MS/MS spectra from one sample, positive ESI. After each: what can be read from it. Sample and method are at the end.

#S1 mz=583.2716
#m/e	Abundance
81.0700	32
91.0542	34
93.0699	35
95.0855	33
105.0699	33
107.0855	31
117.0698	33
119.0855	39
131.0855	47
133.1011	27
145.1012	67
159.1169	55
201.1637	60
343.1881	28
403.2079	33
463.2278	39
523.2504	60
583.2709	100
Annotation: Likely formula C27H44O12 ([M+Na]+, ion C27H44NaO12+). Another ion of the same compound would help confirm this. tR 347 s.
Peak formulas, by exact mass: 81.0700 C6H9+; 91.0542 C7H7+; 93.0699 C7H9+; 95.0855 C7H11+; 105.0699 C8H9+; 107.0855 C8H11+; 117.0698 C9H9+; 119.0855 C9H11+; 131.0855 C10H11+; 145.1012 C11H13+; 159.1169 C12H15+; 201.1637 C15H21+; 343.1881 C19H28NaO4+; 403.2079 C21H32NaO6+; 463.2278 C23H36NaO8+; 523.2504 C25H40NaO10+ loss of C2H4O2; 583.2709 precursor

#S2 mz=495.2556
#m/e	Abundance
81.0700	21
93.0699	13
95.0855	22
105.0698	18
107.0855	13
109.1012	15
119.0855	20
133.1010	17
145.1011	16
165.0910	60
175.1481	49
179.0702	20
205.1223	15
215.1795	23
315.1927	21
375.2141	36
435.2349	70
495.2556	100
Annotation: Likely formula C24H40O9 ([M+Na]+, ion C24H40NaO9+). tR 352 s.
Peak formulas, by exact mass: 81.0700 C6H9+; 93.0699 C7H9+; 95.0855 C7H11+; 105.0698 C8H9+; 107.0855 C8H11+; 109.1012 C8H13+; 119.0855 C9H11+; 145.1011 C11H13+; 165.0910 C10H13O2+; 175.1481 C13H19+; 179.0702 C10H11O3+; 205.1223 C13H17O2+; 215.1795 C16H23+; 315.1927 C18H28NaO3+; 375.2141 C20H32NaO5+; 435.2349 C22H36NaO7+ loss of C2H4O2; 495.2556 precursor

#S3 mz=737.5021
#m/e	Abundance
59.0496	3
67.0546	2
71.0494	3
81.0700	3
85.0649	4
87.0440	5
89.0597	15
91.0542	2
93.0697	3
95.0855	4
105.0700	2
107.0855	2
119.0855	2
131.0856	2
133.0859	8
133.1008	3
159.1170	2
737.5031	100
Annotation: Likely PPG (12), CC(O)COC(C)COC(C)COC(C)COC(C)COC(C)COC(C)COC(C)COC(C)COC(C)COC(C)COC(C)CO (C36H74O13, [M+Na]+). Class: Organooxygen compounds. Another ion of the same compound would help confirm this. tR 345 s.
Peak formulas, by exact mass: 59.0496 C3H7O+; 67.0546 C5H7+; 71.0494 C4H7O+; 81.0700 C6H9+; 85.0649 C5H9O+; 87.0440 C4H7O2+; 89.0597 C4H9O2+ from *COC(C)CO; 91.0542 C7H7+; 93.0697 C7H9+; 95.0855 C7H11+; 105.0700 C8H9+; 107.0855 C8H11+; 119.0855 C9H11+; 131.0856 C10H11+; 159.1170 C12H15+; 737.5031 precursor

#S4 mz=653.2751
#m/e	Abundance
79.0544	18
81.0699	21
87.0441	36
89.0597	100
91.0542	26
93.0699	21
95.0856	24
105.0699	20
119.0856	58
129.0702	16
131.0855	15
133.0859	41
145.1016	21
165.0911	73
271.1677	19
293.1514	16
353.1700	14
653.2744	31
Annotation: By mass alone: 145.1016 C11H13+, 131.0855 C10H11+, 129.0702 C10H9+, 119.0856 C9H11+, 105.0699 C8H9+, 95.0856 C7H11+, 93.0699 C7H9+, 91.0542 C7H7+, 89.0597 C4H9O2+, 87.0441 C4H7O2+, 81.0699 C6H9+, 79.0544 C6H7+. Possible markers: 91.0542 (benzyl or tropylium), 89.0597 (polyethylene glycol unit). Formula candidates: C29H50O12PS+ (96% of fragment height). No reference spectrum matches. tR 342 s.

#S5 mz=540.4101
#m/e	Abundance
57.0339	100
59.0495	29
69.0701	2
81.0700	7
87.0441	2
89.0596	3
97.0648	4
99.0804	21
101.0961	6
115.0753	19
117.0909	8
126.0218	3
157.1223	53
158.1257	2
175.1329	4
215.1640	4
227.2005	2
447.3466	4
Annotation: Likely formula C27H54O9 ([M+NH4]+, ion C27H58NO9+). tR 350 s.
Chance of each structure for C27H54O9 [M+NH4]+: C=CCOCC(C)OCC(C)OCC(C)OCC(C)OCC(C)OCC(C)OCC(C)OCC(C)O (in silico) (0.19); C=CCOC(C)COC(C)COC(C)COC(C)COC(C)COC(C)COC(C)COC(C)CO (in silico) (0.03); none of these (0.78)
Peak formulas, by exact mass: 57.0339 C3H5O+; 59.0495 C3H7O+; 81.0700 C6H9+; 99.0804 C6H11O+; 101.0961 C6H13O+; 115.0753 C6H11O2+; 117.0909 C6H13O2+; 157.1223 C9H17O2+; 215.1640 C12H23O3+

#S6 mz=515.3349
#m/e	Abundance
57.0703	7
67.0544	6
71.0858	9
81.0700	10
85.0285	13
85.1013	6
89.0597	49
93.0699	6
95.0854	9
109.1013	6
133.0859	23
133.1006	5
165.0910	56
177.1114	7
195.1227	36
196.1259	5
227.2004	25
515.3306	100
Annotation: By mass alone: 109.1013 C8H13+, 95.0854 C7H11+, 93.0699 C7H9+, 89.0597 C4H9O2+, 85.1013 C6H13+, 85.0285 C4H5O2+, 81.0700 C6H9+, 71.0858 C5H11+, 67.0544 C5H7+, 57.0703 C4H9+. Possible markers: 89.0597 (polyethylene glycol unit). Formula: undetermined. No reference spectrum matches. tR 348 s.

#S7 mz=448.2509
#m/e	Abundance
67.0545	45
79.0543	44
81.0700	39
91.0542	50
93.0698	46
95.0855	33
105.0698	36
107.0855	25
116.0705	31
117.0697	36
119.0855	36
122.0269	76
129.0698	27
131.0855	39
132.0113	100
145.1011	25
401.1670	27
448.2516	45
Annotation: Formula candidates: C25H38NO4S+ (96% of fragment height). If right, neutral C25H37NO4S, [M+H]+. Under C25H38NO4S+: assigned ions: 145.1011 C11H13+, 132.0113 C4H6NO2S+, 131.0855 C10H11+, 129.0698 C10H9+, 122.0269 C3H8NO2S+, 119.0855 C9H11+, 117.0697 C9H9+, 116.0705 C5H10NO2+, 107.0855 C8H11+, 105.0698 C8H9+, 95.0855 C7H11+, 93.0698 C7H9+, 91.0542 C7H7+, 81.0700 C6H9+, 79.0543 C6H7+, 67.0545 C5H7+. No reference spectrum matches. tR 352 s.

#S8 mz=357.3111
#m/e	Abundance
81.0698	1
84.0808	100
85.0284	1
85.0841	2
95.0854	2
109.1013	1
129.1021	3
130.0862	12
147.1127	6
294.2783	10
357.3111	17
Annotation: Likely formula C20H40N2O3 ([M+H]+, ion C20H41N2O3+). tR 349 s.
Chance of each structure for C20H40N2O3 [M+H]+: N6-myristoyl lysine, CCCCCCCCCCCCCC(=O)NCCCCC(N)C(=O)O (0.13); Lys-C14:0, CCCCCCCCCCCCCC(=O)NC(CCCCN)C(=O)O (0.13); none of these (0.74)
Peak formulas, by exact mass: 84.0808 C5H10N+; 130.0862 C6H12NO2+; 147.1127 C6H15N2O2+; 294.2783 C19H36NO+ loss of CH5NO2; 357.3111 precursor

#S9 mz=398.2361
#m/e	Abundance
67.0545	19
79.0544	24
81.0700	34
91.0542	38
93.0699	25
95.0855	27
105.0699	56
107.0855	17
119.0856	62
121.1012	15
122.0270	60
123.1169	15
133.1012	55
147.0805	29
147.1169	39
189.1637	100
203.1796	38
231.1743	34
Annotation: Ion formula C21H36NO4S+; adduct and structure open. This scan alone may not settle the call. tR 343 s.
Peak formulas, by exact mass: 67.0545 C5H7+; 79.0544 C6H7+; 81.0700 C6H9+; 91.0542 C7H7+; 93.0699 C7H9+; 95.0855 C7H11+; 105.0699 C8H9+; 107.0855 C8H11+; 119.0856 C9H11+; 121.1012 C9H13+; 122.0270 C3H8NO2S+; 123.1169 C9H15+; 147.0805 C10H11O+; 147.1169 C11H15+; 189.1637 C14H21+; 203.1796 C15H23+; 231.1743 C16H23O+

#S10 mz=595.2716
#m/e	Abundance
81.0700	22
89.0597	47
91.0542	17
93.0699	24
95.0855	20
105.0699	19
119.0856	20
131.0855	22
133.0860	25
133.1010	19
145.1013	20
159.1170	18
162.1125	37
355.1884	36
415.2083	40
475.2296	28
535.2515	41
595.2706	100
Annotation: Neutral losses: C2H4O2 to 535.2515, C6H12O6 to 415.2083. By mass alone: 162.1125 C7H16NO3+, 159.1170 C12H15+, 145.1013 C11H13+, 131.0855 C10H11+, 119.0856 C9H11+, 105.0699 C8H9+, 95.0855 C7H11+, 93.0699 C7H9+, 91.0542 C7H7+, 89.0597 C4H9O2+, 81.0700 C6H9+. Possible markers: 91.0542 (benzyl or tropylium), 89.0597 (polyethylene glycol unit). Formula: undetermined. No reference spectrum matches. tR 348 s.

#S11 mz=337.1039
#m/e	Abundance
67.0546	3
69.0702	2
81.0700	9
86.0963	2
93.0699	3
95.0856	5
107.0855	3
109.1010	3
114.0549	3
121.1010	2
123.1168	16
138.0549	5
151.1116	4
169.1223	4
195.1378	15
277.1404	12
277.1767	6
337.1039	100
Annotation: By mass alone: 169.1223 C10H17O2+, 138.0549 C7H8NO2+, 123.1168 C9H15+, 121.1010 C9H13+, 114.0549 C5H8NO2+, 109.1010 C8H13+, 107.0855 C8H11+, 95.0856 C7H11+, 93.0699 C7H9+, 86.0963 C5H12N+, 81.0700 C6H9+, 69.0702 C5H9+, 67.0546 C5H7+. Formula: undetermined. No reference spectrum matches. tR 342 s.

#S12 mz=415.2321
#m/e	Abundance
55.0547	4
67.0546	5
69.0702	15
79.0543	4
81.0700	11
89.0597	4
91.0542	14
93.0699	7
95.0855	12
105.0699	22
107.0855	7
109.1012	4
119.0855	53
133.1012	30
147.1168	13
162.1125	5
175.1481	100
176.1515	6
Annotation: Likely formula C21H34O8 ([M+H]+, ion C21H35O8+). tR 342 s.
Chance of each structure for C21H34O8 [M+H]+: CC(=O)OC(C)C=CC1=C(C)CC(OC2OC(CO)C(O)C(O)C2O)CC1(C)C (in silico) (0.11); none of these (0.89)
Peak formulas, by exact mass: 55.0547 C4H7+; 67.0546 C5H7+; 69.0702 C5H9+; 79.0543 C6H7+; 81.0700 C6H9+; 89.0597 C4H9O2+; 91.0542 C7H7+; 93.0699 C7H9+; 95.0855 C7H11+; 105.0699 C8H9+; 107.0855 C8H11+; 109.1012 C8H13+; 119.0855 C9H11+; 147.1168 C11H15+; 175.1481 C13H19+

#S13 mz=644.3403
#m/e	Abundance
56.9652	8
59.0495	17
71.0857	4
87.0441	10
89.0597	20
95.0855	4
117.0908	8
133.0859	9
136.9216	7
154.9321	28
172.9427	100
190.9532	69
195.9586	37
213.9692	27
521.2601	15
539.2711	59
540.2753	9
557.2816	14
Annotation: By mass alone: 89.0597 C4H9O2+, 87.0441 C4H7O2+, 59.0495 C3H7O+. Possible markers: 89.0597 (polyethylene glycol unit). Formula: undetermined. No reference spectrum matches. tR 348 s.

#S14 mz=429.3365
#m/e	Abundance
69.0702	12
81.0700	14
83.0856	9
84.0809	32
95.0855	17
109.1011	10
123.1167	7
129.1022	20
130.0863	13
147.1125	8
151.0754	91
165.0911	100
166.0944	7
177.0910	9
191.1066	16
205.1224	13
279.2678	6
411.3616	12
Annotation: By mass alone: 147.1125 C6H15N2O2+, 130.0863 C6H12NO2+, 129.1022 C6H13N2O+, 123.1167 C9H15+, 109.1011 C8H13+, 95.0855 C7H11+, 84.0809 C5H10N+, 83.0856 C6H11+, 81.0700 C6H9+, 69.0702 C5H9+. Possible markers: 84.0809 (lysine or pipecolate immonium). Formula: undetermined. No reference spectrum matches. tR 344 s.

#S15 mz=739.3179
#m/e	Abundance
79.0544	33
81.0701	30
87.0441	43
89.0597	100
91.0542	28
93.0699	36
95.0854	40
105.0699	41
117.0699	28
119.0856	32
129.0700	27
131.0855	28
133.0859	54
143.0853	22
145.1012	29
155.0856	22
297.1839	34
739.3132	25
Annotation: Formula candidates: C36H51O16+ (96% of fragment height). If right, neutral C36H50O16, [M+H]+. Under C36H51O16+: fragments: 297.1839 C20H25O2+, 155.0856 C12H11+, 145.1012 C11H13+, 143.0853 C11H11+, 131.0855 C10H11+, 129.0700 C10H9+, 119.0856 C9H11+, 117.0699 C9H9+, 105.0699 C8H9+, 95.0854 C7H11+, 93.0699 C7H9+, 91.0542 C7H7+, 89.0597 C4H9O2+, 87.0441 C4H7O2+, 81.0701 C6H9+, 79.0544 C6H7+. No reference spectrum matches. tR 349 s.

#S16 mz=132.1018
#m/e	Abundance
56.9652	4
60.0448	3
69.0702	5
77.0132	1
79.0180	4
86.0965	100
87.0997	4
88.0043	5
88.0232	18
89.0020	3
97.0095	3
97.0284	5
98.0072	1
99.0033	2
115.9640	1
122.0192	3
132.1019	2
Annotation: [M+H]+ of C6H13NO2; a weak lead is Leucine, CC(C)CC(N)C(=O)O or something close to it. tR 342 s.
Chance of each structure for C6H13NO2 [M+H]+: Leucine, CC(C)CC(N)C(=O)O (0.50); Isoleucine, CCC(C)C(N)C(=O)O (0.08); Norleucine, CCCCC(N)C(=O)O (0.03); none of these (0.39)
Peak formulas, by exact mass: 69.0702 C5H9+ loss of CH5NO2; 86.0965 C5H12N+ loss of CH2O2; 132.1019 precursor

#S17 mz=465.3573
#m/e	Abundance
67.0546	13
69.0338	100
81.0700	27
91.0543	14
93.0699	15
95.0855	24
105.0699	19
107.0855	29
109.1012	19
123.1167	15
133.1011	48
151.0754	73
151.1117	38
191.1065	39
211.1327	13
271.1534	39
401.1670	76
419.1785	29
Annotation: Likely formula C28H48O5 ([M+H]+, ion C28H49O5+). This scan alone may not settle the call. tR 349 s.
Chance of each structure for C28H48O5 [M+H]+: Cc1c(O)cc2c(c1C)OC(C)(CCCC(C)CCCC(C)(O)CCC(O)C(C)(C)O)CC2 (in silico) (0.11); none of these (0.89)
Peak formulas, by exact mass: 67.0546 C5H7+; 69.0338 C4H5O+; 81.0700 C6H9+; 91.0543 C7H7+; 93.0699 C7H9+; 95.0855 C7H11+; 105.0699 C8H9+; 107.0855 C8H11+; 109.1012 C8H13+; 123.1167 C9H15+; 151.0754 C9H11O2+; 151.1117 C10H15O+; 191.1065 C12H15O2+; 211.1327 C12H19O3+; 271.1534 C14H23O5+

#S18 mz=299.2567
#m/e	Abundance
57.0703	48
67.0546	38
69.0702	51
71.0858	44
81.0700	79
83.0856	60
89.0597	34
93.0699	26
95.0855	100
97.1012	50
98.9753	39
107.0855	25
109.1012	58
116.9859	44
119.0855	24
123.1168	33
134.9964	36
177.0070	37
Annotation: Likely formula C18H34O3 ([M+H]+, ion C18H35O3+). Class: Fatty Acyls. tR 354 s.
Chance of each structure for C18H34O3 [M+H]+: 9-Oxooctadecanoic acid, CCCCCCCCCC(=O)CCCCCCCC(=O)O (0.30); 10-Oxooctadecanoic acid, CCCCCCCCC(=O)CCCCCCCCC(=O)O (0.05); FA 18:1+1O, CCCCCCCCC1OC1CCCCCCCC(=O)O (0.04); none of these (0.61)
Peak formulas, by exact mass: 57.0703 C4H9+; 67.0546 C5H7+; 69.0702 C5H9+; 71.0858 C5H11+; 81.0700 C6H9+; 83.0856 C6H11+; 93.0699 C7H9+; 95.0855 C7H11+; 97.1012 C7H13+; 107.0855 C8H11+; 109.1012 C8H13+; 119.0855 C9H11+; 123.1168 C9H15+

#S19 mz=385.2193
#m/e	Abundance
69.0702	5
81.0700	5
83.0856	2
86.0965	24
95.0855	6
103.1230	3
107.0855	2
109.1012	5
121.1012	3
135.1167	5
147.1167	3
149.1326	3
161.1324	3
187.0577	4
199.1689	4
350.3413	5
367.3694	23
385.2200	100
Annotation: By mass alone: 161.1324 C12H17+, 149.1326 C11H17+, 147.1167 C11H15+, 135.1167 C10H15+, 121.1012 C9H13+, 109.1012 C8H13+, 107.0855 C8H11+, 103.1230 C5H15N2+, 95.0855 C7H11+, 86.0965 C5H12N+, 83.0856 C6H11+, 81.0700 C6H9+, 69.0702 C5H9+. Possible markers: 86.0965 (leucine or isoleucine immonium). Formula: undetermined. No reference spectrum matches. tR 354 s.

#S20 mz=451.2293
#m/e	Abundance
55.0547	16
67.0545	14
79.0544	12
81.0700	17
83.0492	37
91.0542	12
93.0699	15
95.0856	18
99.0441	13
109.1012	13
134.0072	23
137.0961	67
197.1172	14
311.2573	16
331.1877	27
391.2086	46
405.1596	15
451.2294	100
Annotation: Neutral losses: C2H4O2 to 391.2086. By mass alone: 137.0961 C9H13O+, 109.1012 C8H13+, 99.0441 C5H7O2+, 95.0856 C7H11+, 93.0699 C7H9+, 91.0542 C7H7+, 83.0492 C5H7O+, 81.0700 C6H9+, 79.0544 C6H7+, 67.0545 C5H7+, 55.0547 C4H7+. Possible markers: 91.0542 (benzyl or tropylium). Formula: undetermined. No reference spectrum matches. tR 350 s.

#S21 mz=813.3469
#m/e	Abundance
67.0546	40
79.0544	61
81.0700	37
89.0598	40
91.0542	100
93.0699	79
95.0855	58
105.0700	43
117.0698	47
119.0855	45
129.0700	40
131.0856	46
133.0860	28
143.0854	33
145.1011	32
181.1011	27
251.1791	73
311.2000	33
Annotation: By mass alone: 145.1011 C11H13+, 143.0854 C11H11+, 131.0856 C10H11+, 129.0700 C10H9+, 119.0855 C9H11+, 117.0698 C9H9+, 105.0700 C8H9+, 95.0855 C7H11+, 93.0699 C7H9+, 91.0542 C7H7+, 89.0598 C4H9O2+, 81.0700 C6H9+, 79.0544 C6H7+, 67.0546 C5H7+. Possible markers: 91.0542 (benzyl or tropylium), 89.0598 (polyethylene glycol unit). Formula: undetermined. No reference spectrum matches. tR 353 s.

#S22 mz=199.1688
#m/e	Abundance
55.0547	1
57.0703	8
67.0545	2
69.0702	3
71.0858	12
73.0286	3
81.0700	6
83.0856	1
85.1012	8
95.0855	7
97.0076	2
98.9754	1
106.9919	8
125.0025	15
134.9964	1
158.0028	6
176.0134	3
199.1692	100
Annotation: Best ion formula, uncertain: C12H23O2+. Possibly formed in the source. tR 351 s.
Peak formulas, by exact mass: 55.0547 C4H7+; 57.0703 C4H9+; 67.0545 C5H7+; 69.0702 C5H9+; 71.0858 C5H11+; 73.0286 C3H5O2+; 81.0700 C6H9+; 83.0856 C6H11+; 85.1012 C6H13+; 95.0855 C7H11+; 199.1692 precursor

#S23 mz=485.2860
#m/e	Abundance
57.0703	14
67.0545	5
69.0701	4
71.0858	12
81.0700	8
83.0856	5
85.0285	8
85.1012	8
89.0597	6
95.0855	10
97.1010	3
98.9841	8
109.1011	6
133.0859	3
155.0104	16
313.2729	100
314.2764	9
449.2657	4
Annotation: Tentatively the lipid LPG 16:0 (C22H45O9P, [M+H]+). tR 352 s.
Peak formulas, by exact mass: 57.0703 C4H9+; 67.0545 C5H7+; 71.0858 C5H11+; 81.0700 C6H9+; 83.0856 C6H11+; 85.0285 C4H5O2+; 85.1012 C6H13+; 89.0597 C4H9O2+; 95.0855 C7H11+; 98.9841 H4O4P+; 109.1011 C8H13+; 155.0104 C3H8O5P+; 313.2729 C19H37O3+

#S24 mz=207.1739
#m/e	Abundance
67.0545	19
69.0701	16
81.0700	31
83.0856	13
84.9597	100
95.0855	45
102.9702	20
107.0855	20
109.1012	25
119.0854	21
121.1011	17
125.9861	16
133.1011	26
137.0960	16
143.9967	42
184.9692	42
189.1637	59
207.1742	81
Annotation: Ion formula C14H23O+; adduct and structure open. tR 351 s.
Peak formulas, by exact mass: 67.0545 C5H7+; 69.0701 C5H9+; 81.0700 C6H9+; 83.0856 C6H11+; 95.0855 C7H11+; 107.0855 C8H11+; 109.1012 C8H13+ loss of C6H10O; 119.0854 C9H11+ loss of C5H12O; 121.1011 C9H13+ loss of C5H10O; 137.0960 C9H13O+ loss of C5H10; 189.1637 C14H21+ loss of H2O; 207.1742 precursor

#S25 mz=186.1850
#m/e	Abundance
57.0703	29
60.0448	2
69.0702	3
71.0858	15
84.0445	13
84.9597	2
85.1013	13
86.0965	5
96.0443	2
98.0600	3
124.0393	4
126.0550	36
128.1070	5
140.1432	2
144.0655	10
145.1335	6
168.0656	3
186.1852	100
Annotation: Likely formula C11H23NO ([M+H]+, ion C11H24NO+). tR 345 s.

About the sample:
Species: Homo sapiens
Mass spectrometer: Q Exactive
Study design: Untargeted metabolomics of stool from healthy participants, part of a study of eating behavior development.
Material: stool
Extract: ethanol-water (9:1)
Method: C18 RP-UHPLC, Q Exactive, positive mode
Clinical group: healthy
Dataset: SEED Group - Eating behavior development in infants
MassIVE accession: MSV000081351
